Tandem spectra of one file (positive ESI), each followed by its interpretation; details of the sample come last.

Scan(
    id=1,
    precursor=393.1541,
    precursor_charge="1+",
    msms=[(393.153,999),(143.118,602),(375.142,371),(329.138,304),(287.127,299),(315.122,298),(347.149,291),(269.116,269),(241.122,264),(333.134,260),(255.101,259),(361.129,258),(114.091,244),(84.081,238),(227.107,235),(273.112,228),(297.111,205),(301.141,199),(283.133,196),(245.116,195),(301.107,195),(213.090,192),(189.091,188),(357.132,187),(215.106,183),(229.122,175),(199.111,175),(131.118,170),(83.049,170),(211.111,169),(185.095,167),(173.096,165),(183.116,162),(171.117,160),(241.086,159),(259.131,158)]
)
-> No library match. No formula scored well. Mass differences fit 2 H2O to 357.132, CH2O2 to 347.149, CH2O2 + H2O to 329.138, C6H12O6 to 213.090. Fragments with one fitting formula: 171.117 C13H15+, 143.118 C7H15N2O+, 131.118 C6H15N2O+, 114.091 C6H12NO+, 84.081 C5H10N+, 83.049 C5H7O+. Commonly read as 84.081 (lysine or pipecolate immonium), though other structures fit. Eluted at 385 s.

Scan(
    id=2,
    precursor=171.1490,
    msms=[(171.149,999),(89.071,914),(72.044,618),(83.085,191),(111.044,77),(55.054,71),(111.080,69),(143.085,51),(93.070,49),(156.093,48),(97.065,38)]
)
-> Ion C9H19N2O+, likely [M+H]+ of C9H18N2O; structure open. (p = 0.89). Eluted at 388 s.
Ranked candidates for C9H18N2O [M+H]+: 3-Cyclohexyl-1,1-dimethylurea, CN(C)C(=O)NC1CCCCC1 24%; other 76%
Assigned peaks: 55.054 = C4H7+; 72.044 = C3H6NO+ loss of C6H13N; 83.085 = C6H11+ loss of C3H8N2O; 89.071 = C3H9N2O+ loss of C6H10; 93.070 = C7H9+ loss of C2H10N2O; 97.065 = C6H9O+ loss of C3H10N2; 111.080 = C7H11O+ loss of C2H8N2; 171.149 = C9H19N2O+ (precursor)

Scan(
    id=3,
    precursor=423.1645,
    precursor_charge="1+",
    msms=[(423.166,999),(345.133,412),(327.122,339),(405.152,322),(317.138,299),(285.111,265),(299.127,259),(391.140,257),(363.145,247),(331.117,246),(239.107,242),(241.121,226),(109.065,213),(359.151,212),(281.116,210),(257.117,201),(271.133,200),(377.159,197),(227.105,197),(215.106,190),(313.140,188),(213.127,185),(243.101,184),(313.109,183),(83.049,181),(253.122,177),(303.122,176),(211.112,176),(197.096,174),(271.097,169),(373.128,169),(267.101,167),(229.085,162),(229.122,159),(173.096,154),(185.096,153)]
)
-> Ion C21H27O9+, likely [M+H]+ of C21H26O9; structure open. (p = 0.87). Eluted at 390 s.
Assigned peaks: 83.049 = C5H7O+; 109.065 = C7H9O+; 173.096 = C12H13O+; 185.096 = C13H13O+; 197.096 = C14H13O+; 211.112 = C15H15O+; 213.127 = C15H17O+; 215.106 = C14H15O2+; 227.105 = C15H15O2+; 229.085 = C14H13O3+; 229.122 = C15H17O2+; 239.107 = C16H15O2+; 241.121 = C16H17O2+; 243.101 = C15H15O3+; 253.122 = C17H17O2+; 257.117 = C16H17O3+; 271.097 = C16H15O4+; 271.133 = C17H19O3+; 281.116 = C18H17O3+; 285.111 = C17H17O4+; 299.127 = C18H19O4+; 303.122 = C17H19O5+; 317.138 = C18H21O5+; 327.122 = C19H19O5+ loss of C2H8O4; 331.117 = C18H19O6+ loss of C3H8O3; 345.133 = C19H21O6+ loss of C2H6O3; 373.128 = C20H21O7+ loss of CH6O2; 377.159 = C20H25O7+ loss of CH2O2; 423.166 = C21H27O9+ (precursor)

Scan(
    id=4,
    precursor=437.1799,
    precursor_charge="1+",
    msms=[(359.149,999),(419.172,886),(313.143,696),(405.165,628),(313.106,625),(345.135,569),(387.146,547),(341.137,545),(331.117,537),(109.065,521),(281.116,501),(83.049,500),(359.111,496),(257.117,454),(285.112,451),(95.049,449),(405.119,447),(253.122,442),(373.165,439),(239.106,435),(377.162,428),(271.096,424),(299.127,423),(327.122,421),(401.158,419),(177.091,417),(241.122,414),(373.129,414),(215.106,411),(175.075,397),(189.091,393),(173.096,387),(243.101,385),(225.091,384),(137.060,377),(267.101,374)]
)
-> Ion C22H29O9+, likely [M+H]+ of C22H28O9; structure open. (p = 0.80). Eluted at 390 s.
Assigned peaks: 83.049 = C5H7O+; 95.049 = C6H7O+; 109.065 = C7H9O+; 137.060 = C8H9O2+; 173.096 = C12H13O+; 175.075 = C11H11O2+; 177.091 = C11H13O2+; 189.091 = C12H13O2+; 215.106 = C14H15O2+; 225.091 = C15H13O2+; 239.106 = C16H15O2+; 241.122 = C16H17O2+; 243.101 = C15H15O3+; 253.122 = C17H17O2+; 257.117 = C16H17O3+; 271.096 = C16H15O4+; 285.112 = C17H17O4+; 299.127 = C18H19O4+; 313.143 = C19H21O4+; 327.122 = C19H19O5+; 331.117 = C18H19O6+; 341.137 = C20H21O5+ loss of C2H8O4; 359.111 = C19H19O7+ loss of C3H10O2; 359.149 = C20H23O6+ loss of C2H6O3; 401.158 = C22H25O7+ loss of 2 H2O

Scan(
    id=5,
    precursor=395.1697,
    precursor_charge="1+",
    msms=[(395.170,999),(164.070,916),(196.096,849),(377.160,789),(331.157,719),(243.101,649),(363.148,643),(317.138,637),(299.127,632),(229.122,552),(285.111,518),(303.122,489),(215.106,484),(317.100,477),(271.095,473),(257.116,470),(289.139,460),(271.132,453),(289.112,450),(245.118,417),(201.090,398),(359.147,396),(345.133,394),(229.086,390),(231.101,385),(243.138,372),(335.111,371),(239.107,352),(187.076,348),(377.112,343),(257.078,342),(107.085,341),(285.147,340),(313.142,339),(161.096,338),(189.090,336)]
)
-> Tentative composition C20H27O8+. (p = 0.89). Eluted at 391 s.
Assigned peaks: 107.085 = C8H11+; 161.096 = C11H13O+; 187.076 = C12H11O2+; 189.090 = C12H13O2+; 201.090 = C13H13O2+; 215.106 = C14H15O2+; 229.086 = C14H13O3+; 229.122 = C15H17O2+; 231.101 = C14H15O3+; 243.101 = C15H15O3+; 243.138 = C16H19O2+; 245.118 = C15H17O3+; 257.116 = C16H17O3+; 271.132 = C17H19O3+; 285.111 = C17H17O4+; 285.147 = C18H21O3+; 299.127 = C18H19O4+ loss of C2H8O4; 303.122 = C17H19O5+ loss of C3H8O3; 313.142 = C19H21O4+ loss of CH6O4; 317.138 = C18H21O5+ loss of C2H6O3; 335.111 = C17H19O7+ loss of C3H8O; 345.133 = C19H21O6+ loss of CH6O2; 359.147 = C20H23O6+ loss of 2 H2O; 377.160 = C20H25O7+ loss of H2O; 395.170 = C20H27O8+ (precursor)

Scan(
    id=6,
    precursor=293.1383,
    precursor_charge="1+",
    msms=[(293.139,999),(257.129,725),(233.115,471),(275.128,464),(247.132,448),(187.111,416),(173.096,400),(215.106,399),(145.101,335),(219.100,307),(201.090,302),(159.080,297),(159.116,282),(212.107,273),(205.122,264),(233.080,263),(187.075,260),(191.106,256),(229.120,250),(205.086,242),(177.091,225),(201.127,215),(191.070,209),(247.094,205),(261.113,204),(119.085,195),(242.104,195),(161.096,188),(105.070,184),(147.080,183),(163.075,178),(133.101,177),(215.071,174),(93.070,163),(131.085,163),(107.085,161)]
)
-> Composition C16H21O5+; not identified further. (p = 0.97). Eluted at 393 s.
Assigned peaks: 93.070 = C7H9+; 105.070 = C8H9+; 107.085 = C8H11+; 119.085 = C9H11+; 131.085 = C10H11+; 133.101 = C10H13+; 145.101 = C11H13+; 147.080 = C10H11O+; 159.080 = C11H11O+; 159.116 = C12H15+; 161.096 = C11H13O+; 163.075 = C10H11O2+; 173.096 = C12H13O+; 177.091 = C11H13O2+; 187.075 = C12H11O2+; 187.111 = C13H15O+; 191.070 = C11H11O3+; 191.106 = C12H15O2+; 201.090 = C13H13O2+ loss of C3H8O3; 201.127 = C14H17O+ loss of C2H4O4; 205.086 = C12H13O3+ loss of C4H8O2; 205.122 = C13H17O2+ loss of C3H4O3; 215.071 = C13H11O3+ loss of C3H10O2; 215.106 = C14H15O2+ loss of C2H6O3; 219.100 = C13H15O3+ loss of C3H6O2; 233.080 = C13H13O4+ loss of C3H8O; 247.132 = C15H19O3+ loss of CH2O2; 293.139 = C16H21O5+ (precursor)

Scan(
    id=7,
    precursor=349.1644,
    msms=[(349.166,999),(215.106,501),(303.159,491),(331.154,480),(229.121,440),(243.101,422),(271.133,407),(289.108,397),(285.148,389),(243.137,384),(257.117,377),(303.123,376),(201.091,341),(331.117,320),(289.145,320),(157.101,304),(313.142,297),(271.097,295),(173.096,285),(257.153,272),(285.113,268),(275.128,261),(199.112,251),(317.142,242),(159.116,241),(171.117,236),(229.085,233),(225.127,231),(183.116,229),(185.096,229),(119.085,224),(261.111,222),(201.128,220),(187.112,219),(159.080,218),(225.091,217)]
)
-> Ion C19H25O6+, likely [M+H]+ of C19H24O6; structure open. (p = 0.71). Eluted at 397 s.
Assigned peaks: 119.085 = C9H11+; 157.101 = C12H13+; 159.080 = C11H11O+; 159.116 = C12H15+; 171.117 = C13H15+; 173.096 = C12H13O+; 183.116 = C14H15+; 185.096 = C13H13O+; 187.112 = C13H15O+; 199.112 = C14H15O+; 201.091 = C13H13O2+; 201.128 = C14H17O+; 215.106 = C14H15O2+; 225.127 = C16H17O+; 229.085 = C14H13O3+; 229.121 = C15H17O2+; 243.101 = C15H15O3+; 243.137 = C16H19O2+; 257.117 = C16H17O3+ loss of C3H8O3; 257.153 = C17H21O2+ loss of C2H4O4; 261.111 = C15H17O4+ loss of C4H8O2; 271.097 = C16H15O4+ loss of C3H10O2; 271.133 = C17H19O3+ loss of C2H6O3; 285.148 = C18H21O3+ loss of CH2O2 + H2O; 303.123 = C17H19O5+ loss of C2H6O; 303.159 = C18H23O4+ loss of CH2O2; 313.142 = C19H21O4+ loss of 2 H2O; 331.154 = C19H23O5+ loss of H2O; 349.166 = C19H25O6+ (precursor)

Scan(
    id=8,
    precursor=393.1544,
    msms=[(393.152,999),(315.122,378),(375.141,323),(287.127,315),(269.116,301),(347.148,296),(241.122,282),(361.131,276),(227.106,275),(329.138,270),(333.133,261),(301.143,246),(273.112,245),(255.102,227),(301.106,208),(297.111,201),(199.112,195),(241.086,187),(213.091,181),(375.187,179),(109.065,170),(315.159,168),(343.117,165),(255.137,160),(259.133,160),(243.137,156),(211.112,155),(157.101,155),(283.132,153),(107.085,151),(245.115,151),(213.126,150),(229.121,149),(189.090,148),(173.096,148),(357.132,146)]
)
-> Ion C20H25O8+, likely [M+H]+ of C20H24O8; structure open. (p = 0.90). Eluted at 398 s.
Assigned peaks: 107.085 = C8H11+; 109.065 = C7H9O+; 157.101 = C12H13+; 173.096 = C12H13O+; 189.090 = C12H13O2+; 199.112 = C14H15O+; 211.112 = C15H15O+; 213.091 = C14H13O2+; 213.126 = C15H17O+; 227.106 = C15H15O2+; 229.121 = C15H17O2+; 241.086 = C15H13O3+; 241.122 = C16H17O2+; 243.137 = C16H19O2+; 255.102 = C16H15O3+; 255.137 = C17H19O2+; 259.133 = C16H19O3+; 269.116 = C17H17O3+; 273.112 = C16H17O4+; 283.132 = C18H19O3+; 287.127 = C17H19O4+; 297.111 = C18H17O4+ loss of C2H8O4; 301.106 = C17H17O5+ loss of C3H8O3; 301.143 = C18H21O4+ loss of C2H4O4; 315.122 = C18H19O5+ loss of C2H6O3; 315.159 = C19H23O4+ loss of CH2O4; 329.138 = C19H21O5+ loss of CH2O2 + H2O; 333.133 = C18H21O6+ loss of C2H4O2; 343.117 = C19H19O6+ loss of CH6O2; 347.148 = C19H23O6+ loss of CH2O2; 357.132 = C20H21O6+ loss of 2 H2O; 393.152 = C20H25O8+ (precursor)

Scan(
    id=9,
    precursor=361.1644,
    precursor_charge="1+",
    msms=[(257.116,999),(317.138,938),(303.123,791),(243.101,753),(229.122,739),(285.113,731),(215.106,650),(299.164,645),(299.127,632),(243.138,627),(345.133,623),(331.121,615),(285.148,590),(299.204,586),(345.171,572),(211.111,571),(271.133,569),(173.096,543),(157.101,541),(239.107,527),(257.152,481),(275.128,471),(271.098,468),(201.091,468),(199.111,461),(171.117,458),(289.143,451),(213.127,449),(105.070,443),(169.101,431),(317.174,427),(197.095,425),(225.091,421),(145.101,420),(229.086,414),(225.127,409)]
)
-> Tentative composition C20H25O6+. Possibly formed in the source. (p = 0.90). Eluted at 398 s.
Assigned peaks: 105.070 = C8H9+; 145.101 = C11H13+; 157.101 = C12H13+; 169.101 = C13H13+; 171.117 = C13H15+; 173.096 = C12H13O+; 197.095 = C14H13O+; 199.111 = C14H15O+; 201.091 = C13H13O2+; 211.111 = C15H15O+; 213.127 = C15H17O+; 215.106 = C14H15O2+; 225.091 = C15H13O2+; 225.127 = C16H17O+; 229.086 = C14H13O3+; 229.122 = C15H17O2+; 239.107 = C16H15O2+; 243.101 = C15H15O3+; 243.138 = C16H19O2+; 257.116 = C16H17O3+; 257.152 = C17H21O2+; 271.133 = C17H19O3+ loss of C3H6O3; 275.128 = C16H19O4+ loss of C4H6O2; 285.148 = C18H21O3+ loss of C2H4O3; 289.143 = C17H21O4+ loss of C3H4O2; 299.127 = C18H19O4+ loss of C2H6O2; 299.164 = C19H23O3+ loss of CH2O3; 303.123 = C17H19O5+ loss of C3H6O; 317.138 = C18H21O5+ loss of C2H4O; 317.174 = C19H25O4+ loss of CO2; 345.133 = C19H21O6+ loss of CH4

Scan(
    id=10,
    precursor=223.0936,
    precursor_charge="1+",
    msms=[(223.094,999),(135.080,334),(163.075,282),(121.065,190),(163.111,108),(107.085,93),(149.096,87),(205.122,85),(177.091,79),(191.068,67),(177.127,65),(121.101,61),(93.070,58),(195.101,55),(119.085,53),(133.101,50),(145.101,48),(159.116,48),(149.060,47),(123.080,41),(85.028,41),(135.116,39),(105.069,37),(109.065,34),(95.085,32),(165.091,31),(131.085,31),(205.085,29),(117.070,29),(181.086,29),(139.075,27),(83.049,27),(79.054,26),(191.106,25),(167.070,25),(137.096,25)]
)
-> Ion C10H16NaO4+, likely [M+Na]+ of C10H16O4; structure open. (p = 0.87). Eluted at 400 s.
Ranked candidates for C10H16O4 [M+Na]+: Camphoric acid, CC1(C(=O)O)CCC(C(=O)O)C1(C)C 10%; other 90%
Assigned peaks: 79.054 = C6H7+; 83.049 = C5H7O+; 85.028 = C4H5O2+; 93.070 = C7H9+; 95.085 = C7H11+; 105.069 = C8H9+; 107.085 = C8H11+; 109.065 = C7H9O+; 117.070 = C9H9+; 119.085 = C9H11+; 121.065 = C8H9O+; 121.101 = C9H13+; 123.080 = C8H11O+; 131.085 = C10H11+ loss of H5NaO4; 135.080 = C9H11O+ loss of CH5NaO3; 137.096 = C9H13O+ loss of CH3NaO3; 139.075 = C8H11O2+ loss of C2H5NaO2; 149.060 = C9H9O2+ loss of CH7NaO2; 149.096 = C10H13O+ loss of H3NaO3; 163.075 = C10H11O2+ loss of H5NaO2; 165.091 = C10H13O2+ loss of H3NaO2; 167.070 = C9H11O3+ loss of CH5NaO; 181.086 = C10H13O3+ loss of H3NaO; 191.068 = C9H12NaO3+ loss of CH4O; 223.094 = C10H16NaO4+ (precursor)

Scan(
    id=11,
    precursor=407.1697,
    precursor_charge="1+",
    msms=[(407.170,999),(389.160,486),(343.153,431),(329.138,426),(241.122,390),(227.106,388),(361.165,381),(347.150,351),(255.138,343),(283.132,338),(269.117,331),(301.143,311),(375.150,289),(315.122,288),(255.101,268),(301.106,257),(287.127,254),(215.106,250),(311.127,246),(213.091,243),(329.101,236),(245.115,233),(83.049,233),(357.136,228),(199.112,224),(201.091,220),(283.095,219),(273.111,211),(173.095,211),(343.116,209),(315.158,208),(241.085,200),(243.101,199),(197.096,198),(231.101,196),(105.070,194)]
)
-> Composition C21H27O8+; not identified further. (p = 1.00). Eluted at 401 s.
Assigned peaks: 83.049 = C5H7O+; 105.070 = C8H9+; 173.095 = C12H13O+; 197.096 = C14H13O+; 199.112 = C14H15O+; 201.091 = C13H13O2+; 213.091 = C14H13O2+; 215.106 = C14H15O2+; 227.106 = C15H15O2+; 231.101 = C14H15O3+; 241.085 = C15H13O3+; 241.122 = C16H17O2+; 243.101 = C15H15O3+; 255.101 = C16H15O3+; 255.138 = C17H19O2+; 269.117 = C17H17O3+; 273.111 = C16H17O4+; 283.132 = C18H19O3+; 287.127 = C17H19O4+; 301.106 = C17H17O5+; 301.143 = C18H21O4+; 311.127 = C19H19O4+ loss of C2H8O4; 315.122 = C18H19O5+ loss of C3H8O3; 315.158 = C19H23O4+ loss of C2H4O4; 329.101 = C18H17O6+ loss of C3H10O2; 329.138 = C19H21O5+ loss of C2H6O3; 343.116 = C19H19O6+ loss of C2H8O2; 343.153 = C20H23O5+ loss of CH2O2 + H2O; 361.165 = C20H25O6+ loss of CH2O2; 407.170 = C21H27O8+ (precursor)

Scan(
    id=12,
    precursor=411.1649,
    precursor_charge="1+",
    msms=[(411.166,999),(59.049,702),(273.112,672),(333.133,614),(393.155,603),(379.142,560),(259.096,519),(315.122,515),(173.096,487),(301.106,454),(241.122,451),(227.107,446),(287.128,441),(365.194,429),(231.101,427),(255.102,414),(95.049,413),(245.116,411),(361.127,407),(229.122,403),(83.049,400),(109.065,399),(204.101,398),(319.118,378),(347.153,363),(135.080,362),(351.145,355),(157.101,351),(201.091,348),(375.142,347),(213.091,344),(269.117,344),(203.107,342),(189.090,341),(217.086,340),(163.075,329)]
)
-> Tentative composition C20H27O9+. (p = 0.90). Eluted at 402 s.
Assigned peaks: 59.049 = C3H7O+; 83.049 = C5H7O+; 95.049 = C6H7O+; 109.065 = C7H9O+; 135.080 = C9H11O+; 157.101 = C12H13+; 163.075 = C10H11O2+; 173.096 = C12H13O+; 189.090 = C12H13O2+; 201.091 = C13H13O2+; 203.107 = C13H15O2+; 213.091 = C14H13O2+; 217.086 = C13H13O3+; 227.107 = C15H15O2+; 229.122 = C15H17O2+; 231.101 = C14H15O3+; 241.122 = C16H17O2+; 259.096 = C15H15O4+; 269.117 = C17H17O3+; 273.112 = C16H17O4+; 287.128 = C17H19O4+; 301.106 = C17H17O5+; 315.122 = C18H19O5+ loss of C2H8O4; 333.133 = C18H21O6+ loss of C2H6O3; 361.127 = C19H21O7+ loss of CH6O2; 375.142 = C20H23O7+ loss of 2 H2O; 411.166 = C20H27O9+ (precursor)

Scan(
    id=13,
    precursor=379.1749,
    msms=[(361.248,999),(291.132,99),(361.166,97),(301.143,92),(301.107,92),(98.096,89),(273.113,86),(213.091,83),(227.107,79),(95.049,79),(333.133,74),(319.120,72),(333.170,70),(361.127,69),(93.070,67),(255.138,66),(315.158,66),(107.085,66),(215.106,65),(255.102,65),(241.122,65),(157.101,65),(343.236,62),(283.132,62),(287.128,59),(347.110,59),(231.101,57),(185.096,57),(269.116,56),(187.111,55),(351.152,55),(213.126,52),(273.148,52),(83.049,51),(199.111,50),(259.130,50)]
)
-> Ion C20H27O7+, likely [M+H]+ of C20H26O7; structure open. Eluted at 402 s.

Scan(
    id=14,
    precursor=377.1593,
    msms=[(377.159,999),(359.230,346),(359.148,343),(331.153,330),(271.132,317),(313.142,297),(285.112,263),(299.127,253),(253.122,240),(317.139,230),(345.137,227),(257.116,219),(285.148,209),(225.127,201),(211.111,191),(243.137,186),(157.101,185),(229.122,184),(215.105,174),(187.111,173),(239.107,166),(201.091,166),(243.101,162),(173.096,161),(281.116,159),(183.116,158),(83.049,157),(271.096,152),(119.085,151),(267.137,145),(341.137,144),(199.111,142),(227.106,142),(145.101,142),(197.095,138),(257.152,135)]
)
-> Composition C20H25O7+; not identified further. (p = 1.00). Eluted at 402 s.
Assigned peaks: 83.049 = C5H7O+; 119.085 = C9H11+; 145.101 = C11H13+; 157.101 = C12H13+; 173.096 = C12H13O+; 183.116 = C14H15+; 187.111 = C13H15O+; 197.095 = C14H13O+; 199.111 = C14H15O+; 201.091 = C13H13O2+; 211.111 = C15H15O+; 225.127 = C16H17O+; 227.106 = C15H15O2+; 229.122 = C15H17O2+; 239.107 = C16H15O2+; 243.101 = C15H15O3+; 243.137 = C16H19O2+; 253.122 = C17H17O2+; 257.116 = C16H17O3+; 267.137 = C18H19O2+; 271.096 = C16H15O4+; 271.132 = C17H19O3+; 281.116 = C18H17O3+ loss of C2H8O4; 285.112 = C17H17O4+ loss of C3H8O3; 285.148 = C18H21O3+ loss of C2H4O4; 299.127 = C18H19O4+ loss of C2H6O3; 313.142 = C19H21O4+ loss of CH2O2 + H2O; 331.153 = C19H23O5+ loss of CH2O2; 341.137 = C20H21O5+ loss of 2 H2O; 359.148 = C20H23O6+ loss of H2O; 377.159 = C20H25O7+ (precursor)

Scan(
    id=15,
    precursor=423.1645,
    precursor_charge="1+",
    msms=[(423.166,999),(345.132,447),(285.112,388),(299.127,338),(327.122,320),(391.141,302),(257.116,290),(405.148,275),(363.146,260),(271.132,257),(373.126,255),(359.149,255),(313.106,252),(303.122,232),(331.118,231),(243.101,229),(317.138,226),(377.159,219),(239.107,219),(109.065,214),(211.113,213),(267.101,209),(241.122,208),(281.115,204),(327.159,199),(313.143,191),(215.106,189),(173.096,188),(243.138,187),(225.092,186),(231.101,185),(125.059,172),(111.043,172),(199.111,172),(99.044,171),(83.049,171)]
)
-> Ion C21H27O9+, likely [M+H]+ of C21H26O9; structure open. (p = 0.86). Eluted at 403 s.
Assigned peaks: 83.049 = C5H7O+; 99.044 = C5H7O2+; 109.065 = C7H9O+; 111.043 = C6H7O2+; 125.059 = C7H9O2+; 173.096 = C12H13O+; 199.111 = C14H15O+; 215.106 = C14H15O2+; 231.101 = C14H15O3+; 241.122 = C16H17O2+; 243.101 = C15H15O3+; 243.138 = C16H19O2+; 257.116 = C16H17O3+; 271.132 = C17H19O3+; 285.112 = C17H17O4+; 299.127 = C18H19O4+; 303.122 = C17H19O5+; 313.106 = C18H17O5+; 313.143 = C19H21O4+; 317.138 = C18H21O5+; 327.122 = C19H19O5+ loss of C2H8O4; 327.159 = C20H23O4+ loss of CH4O5; 345.132 = C19H21O6+ loss of C2H6O3; 359.149 = C20H23O6+ loss of CH2O2 + H2O; 373.126 = C20H21O7+ loss of CH6O2; 377.159 = C20H25O7+ loss of CH2O2; 423.166 = C21H27O9+ (precursor)

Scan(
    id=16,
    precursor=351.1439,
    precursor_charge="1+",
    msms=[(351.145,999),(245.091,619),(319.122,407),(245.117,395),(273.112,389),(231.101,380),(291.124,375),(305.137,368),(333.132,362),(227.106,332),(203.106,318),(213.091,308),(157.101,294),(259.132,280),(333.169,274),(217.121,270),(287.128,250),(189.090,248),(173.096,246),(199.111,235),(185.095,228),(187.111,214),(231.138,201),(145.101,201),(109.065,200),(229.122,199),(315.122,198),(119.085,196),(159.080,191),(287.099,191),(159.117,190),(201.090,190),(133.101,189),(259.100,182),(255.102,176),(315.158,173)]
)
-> Ion C18H23O7+, likely [M+H]+ of C18H22O7; structure open. (p = 0.87). Eluted at 405 s.
Assigned peaks: 109.065 = C7H9O+; 119.085 = C9H11+; 133.101 = C10H13+; 145.101 = C11H13+; 157.101 = C12H13+; 159.080 = C11H11O+; 159.117 = C12H15+; 173.096 = C12H13O+; 185.095 = C13H13O+; 187.111 = C13H15O+; 189.090 = C12H13O2+; 199.111 = C14H15O+; 201.090 = C13H13O2+; 203.106 = C13H15O2+; 213.091 = C14H13O2+; 217.121 = C14H17O2+; 227.106 = C15H15O2+; 229.122 = C15H17O2+; 231.101 = C14H15O3+; 231.138 = C15H19O2+; 245.117 = C15H17O3+; 255.102 = C16H15O3+ loss of C2H8O4; 259.132 = C16H19O3+ loss of C2H4O4; 273.112 = C16H17O4+ loss of C2H6O3; 287.128 = C17H19O4+ loss of CH2O2 + H2O; 305.137 = C17H21O5+ loss of CH2O2; 315.122 = C18H19O5+ loss of 2 H2O; 333.132 = C18H21O6+ loss of H2O; 351.145 = C18H23O7+ (precursor)

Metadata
Source given for the study: environmental samples
Preparation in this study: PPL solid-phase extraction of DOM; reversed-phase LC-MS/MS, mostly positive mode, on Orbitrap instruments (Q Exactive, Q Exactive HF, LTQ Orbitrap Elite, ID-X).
Sample: method: laboratory 16; extract: PPL solid-phase extraction; material: algae extract 5% in marine DOM
Data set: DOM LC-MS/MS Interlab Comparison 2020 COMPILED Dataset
